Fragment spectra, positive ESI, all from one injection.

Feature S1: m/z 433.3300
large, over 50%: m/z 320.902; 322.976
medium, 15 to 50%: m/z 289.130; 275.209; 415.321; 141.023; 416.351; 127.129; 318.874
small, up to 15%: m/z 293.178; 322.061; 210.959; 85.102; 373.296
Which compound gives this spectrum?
Ion formula probably C27H45O4+. Much of the strong signal is not assigned to this ion. It comes off at 88.2 min.

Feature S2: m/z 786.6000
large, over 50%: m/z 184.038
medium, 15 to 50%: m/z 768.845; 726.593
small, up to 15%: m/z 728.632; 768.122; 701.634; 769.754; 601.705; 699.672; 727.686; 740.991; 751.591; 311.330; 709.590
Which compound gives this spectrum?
Ion formula probably C44H85NO8P+. Likely class: Glycerophospholipids. It comes off at 87.0 min.

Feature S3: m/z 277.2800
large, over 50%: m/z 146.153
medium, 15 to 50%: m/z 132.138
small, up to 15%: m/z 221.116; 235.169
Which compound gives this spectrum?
No confident match or formula. It comes off at 86.2 min.

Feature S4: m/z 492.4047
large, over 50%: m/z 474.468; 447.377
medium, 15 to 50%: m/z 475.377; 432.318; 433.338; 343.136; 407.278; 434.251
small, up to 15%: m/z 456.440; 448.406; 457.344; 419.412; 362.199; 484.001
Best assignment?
Ion formula probably C30H54NO4+. Much of the strong signal is not assigned to this ion. It comes off at 89.3 min.

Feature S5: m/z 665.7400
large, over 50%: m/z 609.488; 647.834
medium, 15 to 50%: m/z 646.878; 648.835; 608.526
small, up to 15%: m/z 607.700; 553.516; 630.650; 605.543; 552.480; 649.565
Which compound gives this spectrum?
Likely inorganic or metal-containing ion. It comes off at 85.7 min.

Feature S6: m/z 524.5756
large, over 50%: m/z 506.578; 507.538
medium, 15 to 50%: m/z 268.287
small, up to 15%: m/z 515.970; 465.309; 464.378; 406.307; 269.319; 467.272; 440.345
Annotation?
Ion formula probably C35H74NO+. This scan alone may not settle the call. It comes off at 89.3 min.

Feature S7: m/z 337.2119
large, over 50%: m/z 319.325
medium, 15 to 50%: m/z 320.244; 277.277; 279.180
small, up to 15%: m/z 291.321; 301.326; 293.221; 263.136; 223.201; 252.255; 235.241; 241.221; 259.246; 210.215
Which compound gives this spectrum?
The ion is C18H29N2O4+. This scan alone may not settle the call. Much of the strong signal is not assigned to this ion. It comes off at 88.2 min.

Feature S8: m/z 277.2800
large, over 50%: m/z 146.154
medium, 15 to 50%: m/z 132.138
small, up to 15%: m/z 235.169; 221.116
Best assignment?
Unassigned. It comes off at 87.3 min.

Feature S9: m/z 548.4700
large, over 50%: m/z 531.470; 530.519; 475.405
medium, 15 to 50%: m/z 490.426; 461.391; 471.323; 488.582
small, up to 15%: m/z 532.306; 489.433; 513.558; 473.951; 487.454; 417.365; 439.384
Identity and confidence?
Ion formula probably C34H62NO4+. This scan alone may not settle the call. It comes off at 85.4 min.

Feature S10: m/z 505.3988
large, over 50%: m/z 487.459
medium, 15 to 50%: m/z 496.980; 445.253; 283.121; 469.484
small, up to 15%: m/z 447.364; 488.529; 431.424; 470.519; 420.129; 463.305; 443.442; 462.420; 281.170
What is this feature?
Ion formula probably C30H53N2O4+. This scan alone may not settle the call. Much of the strong signal is not assigned to this ion. It comes off at 89.5 min.

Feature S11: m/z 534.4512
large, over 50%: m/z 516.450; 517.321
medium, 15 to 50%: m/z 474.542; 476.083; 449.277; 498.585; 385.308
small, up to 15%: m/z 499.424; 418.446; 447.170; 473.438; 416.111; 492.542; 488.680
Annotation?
Ion formula probably C33H60NO4+. This scan alone may not settle the call. It comes off at 89.7 min.

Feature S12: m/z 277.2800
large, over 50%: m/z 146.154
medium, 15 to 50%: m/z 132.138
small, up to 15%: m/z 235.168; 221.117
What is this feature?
Unknown. It comes off at 89.6 min.

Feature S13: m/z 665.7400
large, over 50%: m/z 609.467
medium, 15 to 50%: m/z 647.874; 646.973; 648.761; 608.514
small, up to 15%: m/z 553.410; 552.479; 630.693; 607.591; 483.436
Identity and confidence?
Likely inorganic or metal-containing ion. It comes off at 87.9 min.

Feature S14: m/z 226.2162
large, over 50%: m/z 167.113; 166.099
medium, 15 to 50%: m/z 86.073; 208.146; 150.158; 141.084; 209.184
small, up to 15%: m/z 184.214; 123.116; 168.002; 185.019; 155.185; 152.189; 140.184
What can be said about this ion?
Ion formula probably C14H28NO+. This scan alone may not settle the call. Much of the strong signal is not assigned to this ion. It comes off at 84.8 min.

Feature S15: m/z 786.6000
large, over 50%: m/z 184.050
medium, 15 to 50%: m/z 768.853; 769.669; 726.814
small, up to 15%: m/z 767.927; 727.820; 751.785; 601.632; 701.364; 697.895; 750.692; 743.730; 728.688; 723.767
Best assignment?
Ion formula probably C44H85NO8P+. It comes off at 85.8 min.

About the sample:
Species: Homo sapiens
Mass spectrometer: LTQ Orbitrap Velos
Material: primary lung fibroblasts
Method: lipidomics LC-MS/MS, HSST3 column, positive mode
Treatment: icMERS-CoV infection
Time: 24 h
Title: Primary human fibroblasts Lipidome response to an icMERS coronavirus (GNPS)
